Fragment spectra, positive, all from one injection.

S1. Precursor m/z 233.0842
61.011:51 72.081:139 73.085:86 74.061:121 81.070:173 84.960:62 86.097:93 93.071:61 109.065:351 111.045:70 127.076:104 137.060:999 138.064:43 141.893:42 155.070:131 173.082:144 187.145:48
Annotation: Tentative composition C10H17O4S+. Eluted at 1.0 min.
Annotated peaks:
  61.011 C2H5S+
  81.070 C6H9+
  93.071 C7H9+
  109.065 C7H9O+
  111.045 C6H7O2+
  127.076 C7H11O2+
  137.060 C8H9O2+ (C2H8O2S lost)
  155.070 C8H11O3+ (C2H6OS lost)
  173.082 C8H13O4+ (C2H4S lost)

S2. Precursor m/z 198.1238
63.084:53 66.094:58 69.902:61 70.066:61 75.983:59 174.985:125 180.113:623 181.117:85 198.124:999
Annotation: Tentative composition C9H16N3O2+. Eluted at 0.9 min.
Ranked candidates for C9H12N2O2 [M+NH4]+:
  1-(2-pyrrolidin-3-yl-1,3-oxazol-4-yl)ethanone, CC(=O)c1coc(C2CCNC2)n1: 0.12
  other: 0.88
Annotated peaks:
  70.066 C4H8N+
  180.113 C9H14N3O+ (H2O lost)
  198.124 precursor

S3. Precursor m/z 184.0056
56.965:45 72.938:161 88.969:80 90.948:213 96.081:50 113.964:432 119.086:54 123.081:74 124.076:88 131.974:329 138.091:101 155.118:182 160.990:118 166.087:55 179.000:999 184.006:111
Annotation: Reads as inorganic or metal-containing ion. Eluted at 1.0 min.

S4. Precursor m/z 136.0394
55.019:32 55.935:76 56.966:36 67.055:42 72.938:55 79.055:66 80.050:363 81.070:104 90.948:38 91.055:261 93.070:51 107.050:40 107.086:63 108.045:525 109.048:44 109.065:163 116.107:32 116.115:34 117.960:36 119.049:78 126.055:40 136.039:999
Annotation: Likely 5-Aminosalicylic acid, Nc1ccc(O)c(C(=O)O)c1 (C7H7NO3, [M+H-H2O]+). Eluted at 1.1 min.
Ranked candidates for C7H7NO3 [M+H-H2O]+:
  5-Aminosalicylic acid, Nc1ccc(O)c(C(=O)O)c1: 0.88
  other: 0.12
Annotated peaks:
  55.019 C3H3O+ (C4H3NO lost)
  80.050 C5H6N+ (C2O2 lost)
  108.045 C6H6NO+ (CO lost)
  136.039 precursor

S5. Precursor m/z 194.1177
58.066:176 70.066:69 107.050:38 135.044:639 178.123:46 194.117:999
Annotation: [M]+ of C11H16NO2; best candidate, uncertain: (4-carboxyphenyl)methyl-trimethylazanium, C[N+](C)(C)Cc1ccc(C(=O)O)cc1. Eluted at 1.1 min.
Ranked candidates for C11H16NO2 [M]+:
  (4-carboxyphenyl)methyl-trimethylazanium, C[N+](C)(C)Cc1ccc(C(=O)O)cc1: 0.56
  (3-carboxyphenyl)methyl-trimethylazanium, C[N+](C)(C)Cc1cccc(C(=O)O)c1: 0.06
  other: 0.38
Annotated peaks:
  58.066 C3H8N+
  70.066 C4H8N+
  107.050 C7H7O+ (C4H9NO lost)
  135.044 C8H7O2+ (C3H9N lost)
  194.117 precursor

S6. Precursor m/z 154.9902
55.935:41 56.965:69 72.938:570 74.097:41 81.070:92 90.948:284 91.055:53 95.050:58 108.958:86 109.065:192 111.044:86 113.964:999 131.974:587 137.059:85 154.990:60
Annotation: Reads as inorganic or metal-containing ion. Eluted at 1.0 min.

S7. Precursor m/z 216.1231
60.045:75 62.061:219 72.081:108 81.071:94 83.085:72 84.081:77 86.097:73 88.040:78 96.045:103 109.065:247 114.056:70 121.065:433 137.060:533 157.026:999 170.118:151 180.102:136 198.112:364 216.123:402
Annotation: Ion formula C10H18NO4+; adduct and structure open. Eluted at 0.8 min.
Annotated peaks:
  60.045 C2H6NO+
  62.061 C2H8NO+
  72.081 C4H10N+
  81.071 C6H9+
  83.085 C6H11+
  84.081 C5H10N+
  86.097 C5H12N+
  88.040 C3H6NO2+
  96.045 C5H6NO+
  109.065 C7H9O+
  114.056 C5H8NO2+
  121.065 C8H9O+ (C2H9NO3 lost)
  137.060 C8H9O2+ (C2H9NO2 lost)
  170.118 C9H16NO2+ (CH2O2 lost)
  180.102 C10H14NO2+ (2 H2O lost)
  198.112 C10H16NO3+ (H2O lost)
  216.123 precursor

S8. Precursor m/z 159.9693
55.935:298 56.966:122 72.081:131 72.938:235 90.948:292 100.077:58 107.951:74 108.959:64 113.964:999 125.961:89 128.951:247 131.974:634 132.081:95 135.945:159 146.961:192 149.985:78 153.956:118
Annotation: Reads as inorganic or metal-containing ion. Eluted at 1.1 min.

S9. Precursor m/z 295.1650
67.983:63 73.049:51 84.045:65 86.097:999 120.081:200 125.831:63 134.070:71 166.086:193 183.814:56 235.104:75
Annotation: [M+H]+ of C15H22N2O4; a weak lead is H-Leu-Tyr-OH, CC(C)CC(N)C(=O)NC(Cc1ccc(O)cc1)C(=O)O or something close to it. Class: Carboxylic acids and derivatives. Eluted at 1.0 min.
Ranked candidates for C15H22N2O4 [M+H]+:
  H-Leu-Tyr-OH, CC(C)CC(N)C(=O)NC(Cc1ccc(O)cc1)C(=O)O: 0.53
  Ile-Tyr, CCC(C)C(N)C(=O)NC(Cc1ccc(O)cc1)C(=O)O: 0.11
  other: 0.36
Annotated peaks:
  84.045 C4H6NO+
  86.097 C5H12N+
  120.081 C8H10N+
  166.086 C9H12NO2+

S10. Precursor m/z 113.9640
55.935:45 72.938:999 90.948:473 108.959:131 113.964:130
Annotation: Reads as iron adduct ion (FeC2H4NO+). Eluted at 1.0 min.

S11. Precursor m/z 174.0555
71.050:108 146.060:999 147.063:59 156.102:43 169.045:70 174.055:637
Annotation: [M+H]+ of C10H7NO2; best candidate, uncertain: 2-quinolinecarboxylic acid, O=C(O)c1ccc2ccccc2n1. Eluted at 1.1 min.
Ranked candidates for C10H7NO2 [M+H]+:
  2-quinolinecarboxylic acid, O=C(O)c1ccc2ccccc2n1: 0.62
  other: 0.38
Annotated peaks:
  146.060 C9H8NO+ (CO lost)
  174.055 precursor

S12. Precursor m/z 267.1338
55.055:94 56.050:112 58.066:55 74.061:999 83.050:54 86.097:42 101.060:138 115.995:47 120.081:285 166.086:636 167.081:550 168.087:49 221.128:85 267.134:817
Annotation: [M+H]+ of C13H18N2O4; a weak lead is H-Thr-Phe-OH, CC(O)C(N)C(=O)NC(Cc1ccccc1)C(=O)O or something close to it. Class: Carboxylic acids and derivatives. Eluted at 0.9 min.
Ranked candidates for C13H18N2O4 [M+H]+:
  H-Thr-Phe-OH, CC(O)C(N)C(=O)NC(Cc1ccccc1)C(=O)O: 0.65
  other: 0.35
Annotated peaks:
  55.055 C4H7+
  56.050 C3H6N+
  58.066 C3H8N+
  74.061 C3H8NO+
  83.050 C5H7O+
  86.097 C5H12N+
  101.060 C5H9O2+
  120.081 C8H10N+
  166.086 C9H12NO2+
  167.081 C8H11N2O2+
  221.128 C12H17N2O2+ (CH2O2 lost)
  267.134 precursor

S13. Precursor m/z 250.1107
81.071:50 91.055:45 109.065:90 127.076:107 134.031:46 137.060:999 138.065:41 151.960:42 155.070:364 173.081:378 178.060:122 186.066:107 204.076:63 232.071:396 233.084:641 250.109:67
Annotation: C10H20NO4S+; most likely C10H16O4S as [M+NH4]+. No structure assigned. Eluted at 1.0 min.
Annotated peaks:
  81.071 C6H9+
  91.055 C7H7+
  109.065 C7H9O+
  127.076 C7H11O2+
  137.060 C8H9O2+
  155.070 C8H11O3+ (C2H9NOS lost)
  173.081 C8H13O4+ (C2H7NS lost)
  233.084 C10H17O4S+ (NH3 lost)
  250.109 precursor

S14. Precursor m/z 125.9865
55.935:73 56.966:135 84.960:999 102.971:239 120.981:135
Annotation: Reads as calcium adduct ion (CaC3H4NO2+). Eluted at 1.2 min.

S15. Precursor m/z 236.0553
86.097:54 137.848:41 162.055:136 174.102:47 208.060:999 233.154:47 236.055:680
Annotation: Tentative composition C11H10NO5+. Eluted at 1.1 min.
Annotated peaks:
  162.055 C9H8NO2+ (C2H2O3 lost)
  208.060 C10H10NO4+ (CO lost)
  236.055 precursor

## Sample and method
Sample origin: Rattus norvegicus
Instrument: Q Exactive
This injection: extract: methanol-water methanol-water (1:1); strain: Sprague Dawley; material: feces; method: C18 reverse phase, positive mode, Q Exactive; time: time point 2; treatment: control diet; latitude and longitude as deposited: 42.06 N, 87.67 W
Study: ONR Primary - Stool and Plasma
